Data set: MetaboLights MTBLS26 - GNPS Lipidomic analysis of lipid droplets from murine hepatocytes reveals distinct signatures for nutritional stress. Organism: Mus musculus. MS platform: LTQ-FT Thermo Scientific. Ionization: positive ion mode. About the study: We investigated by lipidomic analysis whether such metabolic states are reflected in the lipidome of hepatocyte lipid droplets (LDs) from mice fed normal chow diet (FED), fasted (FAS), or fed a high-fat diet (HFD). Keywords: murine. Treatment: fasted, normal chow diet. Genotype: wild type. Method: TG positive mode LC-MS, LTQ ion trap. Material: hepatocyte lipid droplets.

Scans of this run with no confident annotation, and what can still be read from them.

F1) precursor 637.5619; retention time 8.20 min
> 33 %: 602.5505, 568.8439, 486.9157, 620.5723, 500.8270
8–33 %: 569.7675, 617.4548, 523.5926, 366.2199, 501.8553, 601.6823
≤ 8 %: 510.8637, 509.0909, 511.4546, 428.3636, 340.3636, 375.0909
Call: Likely inorganic or metal-containing ion. Estimated probability 0.65.

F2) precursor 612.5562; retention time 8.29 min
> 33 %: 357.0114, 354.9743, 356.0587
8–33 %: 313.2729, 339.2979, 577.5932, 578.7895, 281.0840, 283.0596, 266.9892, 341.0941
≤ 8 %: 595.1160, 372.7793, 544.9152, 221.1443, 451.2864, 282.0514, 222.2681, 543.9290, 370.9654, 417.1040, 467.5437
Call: Tentative composition C37H74NO5+. Much of the strong signal is not assigned to this ion.

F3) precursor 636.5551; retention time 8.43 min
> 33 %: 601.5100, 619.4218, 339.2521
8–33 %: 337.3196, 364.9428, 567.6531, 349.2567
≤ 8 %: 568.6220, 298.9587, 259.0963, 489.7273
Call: Tentative composition C39H74NO5+.

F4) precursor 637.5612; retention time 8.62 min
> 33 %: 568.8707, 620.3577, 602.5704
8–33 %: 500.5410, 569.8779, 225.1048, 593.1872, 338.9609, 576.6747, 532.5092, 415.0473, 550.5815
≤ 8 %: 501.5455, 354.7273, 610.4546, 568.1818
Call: Likely inorganic or metal-containing ion. Estimated probability 0.65.

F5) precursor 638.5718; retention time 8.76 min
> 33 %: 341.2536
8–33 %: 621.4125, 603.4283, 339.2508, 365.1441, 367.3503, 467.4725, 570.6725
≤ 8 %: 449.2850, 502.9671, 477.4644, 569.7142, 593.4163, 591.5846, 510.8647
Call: Tentative composition C39H76NO5+. This scan alone may not settle the call. Estimated probability 0.72.
Peak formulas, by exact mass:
m/z 339.2508 C20H35O4+
m/z 477.4644 C32H61O2+

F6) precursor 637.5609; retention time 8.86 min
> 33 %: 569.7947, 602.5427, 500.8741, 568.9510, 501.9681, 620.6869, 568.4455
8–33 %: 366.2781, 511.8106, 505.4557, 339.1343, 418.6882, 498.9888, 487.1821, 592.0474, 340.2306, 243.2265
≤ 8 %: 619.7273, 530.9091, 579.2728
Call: Likely inorganic or metal-containing ion. Estimated probability 0.65.

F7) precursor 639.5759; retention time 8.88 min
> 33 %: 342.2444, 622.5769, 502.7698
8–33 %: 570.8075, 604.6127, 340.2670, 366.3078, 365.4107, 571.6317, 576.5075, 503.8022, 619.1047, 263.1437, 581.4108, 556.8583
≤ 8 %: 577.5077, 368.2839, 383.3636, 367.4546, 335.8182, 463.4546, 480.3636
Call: Tentative composition C39H76NO5+. The selected precursor is its M+1 isotope peak.

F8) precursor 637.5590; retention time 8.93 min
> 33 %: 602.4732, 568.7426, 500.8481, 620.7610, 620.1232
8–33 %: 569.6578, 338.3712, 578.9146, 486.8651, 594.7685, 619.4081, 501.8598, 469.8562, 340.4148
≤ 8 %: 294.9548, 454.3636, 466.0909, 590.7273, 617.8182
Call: Likely inorganic or metal-containing ion. Estimated probability 0.65.

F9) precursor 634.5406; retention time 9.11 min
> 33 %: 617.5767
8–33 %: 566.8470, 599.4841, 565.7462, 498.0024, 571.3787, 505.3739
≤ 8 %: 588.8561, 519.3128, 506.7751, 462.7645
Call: Tentative composition C37H73NNaO5+. This ion alone may not settle the call. Much of the strong signal is not assigned to this ion.

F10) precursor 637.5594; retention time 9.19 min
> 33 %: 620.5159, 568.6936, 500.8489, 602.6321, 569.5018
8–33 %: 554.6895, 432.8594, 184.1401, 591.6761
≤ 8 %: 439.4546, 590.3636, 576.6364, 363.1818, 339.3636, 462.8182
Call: Likely inorganic or metal-containing ion. Estimated probability 0.65.

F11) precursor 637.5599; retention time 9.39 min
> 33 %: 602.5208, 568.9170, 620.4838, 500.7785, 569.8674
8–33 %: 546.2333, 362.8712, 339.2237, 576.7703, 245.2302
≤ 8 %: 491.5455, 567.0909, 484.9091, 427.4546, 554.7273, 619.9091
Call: Likely inorganic or metal-containing ion. Estimated probability 0.65.

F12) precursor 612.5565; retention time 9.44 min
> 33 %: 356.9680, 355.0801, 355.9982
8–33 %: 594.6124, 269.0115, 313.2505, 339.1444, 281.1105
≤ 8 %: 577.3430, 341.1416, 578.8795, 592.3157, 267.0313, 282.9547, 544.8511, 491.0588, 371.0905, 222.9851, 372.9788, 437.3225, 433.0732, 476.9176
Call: Tentative composition C37H74NO5+. This scan alone may not settle the call. Much of the strong signal is not assigned to this ion.

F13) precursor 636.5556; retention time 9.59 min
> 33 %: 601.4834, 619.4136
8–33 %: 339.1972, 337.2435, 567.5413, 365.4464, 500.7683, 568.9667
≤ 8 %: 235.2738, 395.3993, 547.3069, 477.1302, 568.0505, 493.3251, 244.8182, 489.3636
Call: Tentative composition C39H74NO5+. This scan alone may not settle the call. Much of the strong signal is not assigned to this ion.

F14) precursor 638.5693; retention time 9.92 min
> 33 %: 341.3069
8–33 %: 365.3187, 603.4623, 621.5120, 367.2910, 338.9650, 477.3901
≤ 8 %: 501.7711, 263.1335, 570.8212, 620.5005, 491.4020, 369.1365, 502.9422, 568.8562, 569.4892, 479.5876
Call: Tentative composition C39H76NO5+.

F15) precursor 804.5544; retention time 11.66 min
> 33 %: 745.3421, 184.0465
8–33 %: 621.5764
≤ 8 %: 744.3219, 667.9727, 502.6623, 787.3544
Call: Tentative composition C46H79NO8P+. This scan alone may not settle the call. Much of the strong signal is not assigned to this ion.

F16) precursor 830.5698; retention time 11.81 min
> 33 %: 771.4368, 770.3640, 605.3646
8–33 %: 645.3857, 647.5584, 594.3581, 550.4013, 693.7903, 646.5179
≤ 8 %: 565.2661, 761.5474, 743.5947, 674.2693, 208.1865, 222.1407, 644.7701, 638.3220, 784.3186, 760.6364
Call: Tentative composition C48H81NO8P+. Much of the strong signal is not assigned to this ion.

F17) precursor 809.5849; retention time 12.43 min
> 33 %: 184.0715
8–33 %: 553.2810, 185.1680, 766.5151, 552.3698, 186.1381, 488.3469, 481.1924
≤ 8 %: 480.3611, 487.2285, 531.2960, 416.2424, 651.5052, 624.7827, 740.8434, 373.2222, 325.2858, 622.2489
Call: Tentative composition C45H82N2O8P+.
Peak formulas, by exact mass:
m/z 184.0715 C5H15NO4P+
m/z 480.3611 C28H51NO3P+
m/z 488.3469 C26H51NO5P+
m/z 552.3698 C27H55NO8P+

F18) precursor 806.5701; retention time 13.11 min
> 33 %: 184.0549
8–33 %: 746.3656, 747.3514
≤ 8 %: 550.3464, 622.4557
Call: Tentative composition C46H81NO8P+. This scan alone may not settle the call. Much of the strong signal is not assigned to this ion.

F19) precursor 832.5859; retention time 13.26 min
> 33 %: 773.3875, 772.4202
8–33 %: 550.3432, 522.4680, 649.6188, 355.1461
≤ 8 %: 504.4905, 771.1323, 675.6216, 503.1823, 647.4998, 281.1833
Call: Tentative composition C46H84NNaO8P+. This ion alone may not settle the call. Much of the strong signal is not assigned to this ion.

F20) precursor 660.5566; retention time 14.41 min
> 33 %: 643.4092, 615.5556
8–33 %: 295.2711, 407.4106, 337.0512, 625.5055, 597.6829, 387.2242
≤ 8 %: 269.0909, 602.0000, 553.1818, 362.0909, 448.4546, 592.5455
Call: Tentative composition C41H74NO5+. This scan alone may not settle the call. Much of the strong signal is not assigned to this ion.

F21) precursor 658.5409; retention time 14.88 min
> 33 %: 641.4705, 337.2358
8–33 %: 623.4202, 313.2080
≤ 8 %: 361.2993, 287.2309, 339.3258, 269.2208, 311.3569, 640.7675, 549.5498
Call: Tentative composition C39H73NNaO5+. This ion alone may not settle the call. Much of the strong signal is not assigned to this ion.

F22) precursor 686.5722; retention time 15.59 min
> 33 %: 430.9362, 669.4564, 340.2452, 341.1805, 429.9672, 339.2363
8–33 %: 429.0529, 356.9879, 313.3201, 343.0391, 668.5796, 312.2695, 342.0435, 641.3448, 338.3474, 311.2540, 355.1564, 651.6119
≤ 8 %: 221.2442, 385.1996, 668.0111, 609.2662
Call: Tentative composition C43H76NO5+. Much of the strong signal is not assigned to this ion.
